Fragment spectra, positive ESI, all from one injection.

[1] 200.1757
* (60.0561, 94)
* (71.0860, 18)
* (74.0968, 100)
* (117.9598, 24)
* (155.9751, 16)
Main product ions: 74.0968 C4H12N+, 71.0860 C5H11+. Likely formula C10H21N3O ([M+H]+, ion C10H22N3O+). Elutes at 3.8 min.
Candidates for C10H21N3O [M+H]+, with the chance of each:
(nonan-3-ylideneamino)urea, CCCCCCC(CC)=NNC(N)=O: 35%
none of these: 65%

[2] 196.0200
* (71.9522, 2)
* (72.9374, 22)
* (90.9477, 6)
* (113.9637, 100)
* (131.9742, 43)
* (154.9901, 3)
Likely inorganic or metal-containing ion. Elutes at 7.2 min.

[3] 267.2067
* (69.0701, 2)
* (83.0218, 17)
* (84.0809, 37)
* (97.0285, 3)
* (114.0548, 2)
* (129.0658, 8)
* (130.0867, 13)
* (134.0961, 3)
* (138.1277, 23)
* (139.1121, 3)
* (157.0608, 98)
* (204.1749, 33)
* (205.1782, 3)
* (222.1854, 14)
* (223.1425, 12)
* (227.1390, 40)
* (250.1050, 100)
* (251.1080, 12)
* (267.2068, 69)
Precursor loses CH3NO to 222.1854. Ion formula C15H27N2O2+; adduct and structure open. This scan alone may not settle the call. Elutes at 4.2 min.

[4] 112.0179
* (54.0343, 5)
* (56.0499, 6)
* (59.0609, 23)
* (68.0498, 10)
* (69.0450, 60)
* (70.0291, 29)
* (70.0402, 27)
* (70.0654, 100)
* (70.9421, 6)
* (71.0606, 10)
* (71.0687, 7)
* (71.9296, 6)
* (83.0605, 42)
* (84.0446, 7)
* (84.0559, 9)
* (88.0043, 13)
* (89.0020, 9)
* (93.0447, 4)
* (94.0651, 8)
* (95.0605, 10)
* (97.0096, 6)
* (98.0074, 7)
Unassigned. Elutes at 11.8 min.

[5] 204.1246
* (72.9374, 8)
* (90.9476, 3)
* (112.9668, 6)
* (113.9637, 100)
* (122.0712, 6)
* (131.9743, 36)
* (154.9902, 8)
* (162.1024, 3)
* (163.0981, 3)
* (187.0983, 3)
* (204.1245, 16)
Tentative composition C10H14N5+. This ion alone may not settle the call. Some main peaks are unassigned, so the spectrum may be mixed. Elutes at 11.8 min.

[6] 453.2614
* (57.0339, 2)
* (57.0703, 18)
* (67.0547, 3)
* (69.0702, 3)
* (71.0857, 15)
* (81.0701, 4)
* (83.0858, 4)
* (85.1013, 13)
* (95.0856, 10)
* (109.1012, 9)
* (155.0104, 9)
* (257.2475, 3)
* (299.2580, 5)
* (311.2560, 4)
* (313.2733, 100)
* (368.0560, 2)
Likely formula C21H41O8P ([M+H]+, ion C21H42O8P+). This scan alone may not settle the call. Elutes at 6.1 min.

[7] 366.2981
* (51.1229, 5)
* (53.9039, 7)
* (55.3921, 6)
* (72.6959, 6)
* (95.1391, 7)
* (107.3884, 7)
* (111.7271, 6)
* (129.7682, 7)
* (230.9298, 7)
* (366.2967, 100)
Ion formula C20H41NNaO3+; adduct and structure open. This ion alone may not settle the call. Elutes at 7.0 min.

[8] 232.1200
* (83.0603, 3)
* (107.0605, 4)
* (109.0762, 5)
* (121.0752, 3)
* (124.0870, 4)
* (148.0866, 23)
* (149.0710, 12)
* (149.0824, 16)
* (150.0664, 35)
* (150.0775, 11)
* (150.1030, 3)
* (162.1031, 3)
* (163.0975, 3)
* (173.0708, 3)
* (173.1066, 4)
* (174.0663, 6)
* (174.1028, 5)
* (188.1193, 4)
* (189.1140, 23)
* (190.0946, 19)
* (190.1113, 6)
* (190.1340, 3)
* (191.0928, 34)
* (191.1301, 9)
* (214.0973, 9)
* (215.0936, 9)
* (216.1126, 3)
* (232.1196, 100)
Precursor loses NH3 to 215.0936, HNCO to 189.1140. Tentative composition C11H14N5O+. Elutes at 11.8 min.

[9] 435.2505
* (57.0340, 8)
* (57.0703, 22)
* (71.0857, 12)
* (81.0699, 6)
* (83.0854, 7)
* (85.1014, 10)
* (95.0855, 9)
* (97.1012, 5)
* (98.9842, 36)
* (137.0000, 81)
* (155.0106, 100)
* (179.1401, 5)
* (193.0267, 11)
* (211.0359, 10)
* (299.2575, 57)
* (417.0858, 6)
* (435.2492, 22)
Peaks explained: 299.2575 C18H35O3+, 155.0106 C3H8O5P+, 137.0000 C3H6O4P+. Tentatively the lipid LPG 15:0 (C21H43O9P, [M+H-2H2O]+). Elutes at 6.1 min.

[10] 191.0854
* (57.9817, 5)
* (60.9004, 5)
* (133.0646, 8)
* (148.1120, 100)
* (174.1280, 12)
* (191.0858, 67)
No annotation. Elutes at 6.2 min.

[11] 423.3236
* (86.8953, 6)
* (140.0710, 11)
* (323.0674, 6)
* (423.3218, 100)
Ion formula C27H44NaO2+; adduct and structure open. This ion alone may not settle the call. Elutes at 8.4 min.

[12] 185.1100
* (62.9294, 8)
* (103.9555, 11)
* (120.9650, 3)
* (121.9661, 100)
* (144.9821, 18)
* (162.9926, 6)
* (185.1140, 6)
Likely inorganic or metal-containing ion. Elutes at 11.8 min.

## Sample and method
Sample origin: Rattus
MS platform: Q Exactive
Preparation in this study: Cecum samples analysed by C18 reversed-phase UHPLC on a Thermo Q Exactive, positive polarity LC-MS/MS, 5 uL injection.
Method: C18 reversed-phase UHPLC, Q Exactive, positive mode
Material: cecum
Dataset: SEED - Rat Cecum
